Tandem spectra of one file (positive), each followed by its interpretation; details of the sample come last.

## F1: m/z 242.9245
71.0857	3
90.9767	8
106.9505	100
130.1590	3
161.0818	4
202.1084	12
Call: Reads as salt cluster ion (C3HO4F3Na2K+). Observed at 713 s.

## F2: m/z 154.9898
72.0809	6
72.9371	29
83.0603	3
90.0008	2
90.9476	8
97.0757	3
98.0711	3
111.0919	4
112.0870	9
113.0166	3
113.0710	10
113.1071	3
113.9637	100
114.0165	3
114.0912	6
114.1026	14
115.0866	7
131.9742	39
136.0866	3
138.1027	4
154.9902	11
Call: Reads as iron adduct ion (FeC4H7N2O+). Observed at 716 s.

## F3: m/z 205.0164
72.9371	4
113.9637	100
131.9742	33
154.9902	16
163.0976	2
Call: Likely inorganic or metal-containing ion. Observed at 715 s.

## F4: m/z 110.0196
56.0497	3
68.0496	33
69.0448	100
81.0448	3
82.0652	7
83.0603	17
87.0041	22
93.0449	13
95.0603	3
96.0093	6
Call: Reads as magnesium adduct ion (MgC2H4N3O+). A better scan would help confirm this. Observed at 713 s.

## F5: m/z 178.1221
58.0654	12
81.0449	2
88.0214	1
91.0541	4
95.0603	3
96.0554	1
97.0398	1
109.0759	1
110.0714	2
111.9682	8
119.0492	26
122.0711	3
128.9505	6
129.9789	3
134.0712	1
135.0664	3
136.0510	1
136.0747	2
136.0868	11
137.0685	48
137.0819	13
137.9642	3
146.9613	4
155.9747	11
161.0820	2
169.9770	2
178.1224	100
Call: Mass differences fit C3H9N to 119.0492. Fragment formulas: 119.0492 C8H7O+, 91.0541 C7H7+, 58.0654 C3H8N+. Tentative composition C11H16NO+. Observed at 715 s.

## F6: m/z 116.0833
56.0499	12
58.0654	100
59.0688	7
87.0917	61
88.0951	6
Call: Small ions: 58.0654 C3H8N+, 56.0499 C3H6N+. Observed at 716 s.

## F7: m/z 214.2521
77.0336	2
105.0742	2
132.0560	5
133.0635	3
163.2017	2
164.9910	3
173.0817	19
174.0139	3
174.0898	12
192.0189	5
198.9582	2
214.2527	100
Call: Tentative composition C14H32N+. Observed at 712 s.

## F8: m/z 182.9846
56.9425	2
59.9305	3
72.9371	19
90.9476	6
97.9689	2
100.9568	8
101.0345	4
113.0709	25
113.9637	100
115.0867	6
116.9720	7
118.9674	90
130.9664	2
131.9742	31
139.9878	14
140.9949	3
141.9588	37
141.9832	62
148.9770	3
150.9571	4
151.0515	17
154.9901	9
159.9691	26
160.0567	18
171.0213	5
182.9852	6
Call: Likely inorganic or metal-containing ion. Observed at 716 s.

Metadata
Species: Equus quagga boehmi
Instrument: Q Exactive
Material: feces
Method: LC-MS/MS, Q Exactive, DDA
Extract: 50% methanol
Title: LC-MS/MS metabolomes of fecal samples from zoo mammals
Tags: Feces
Repository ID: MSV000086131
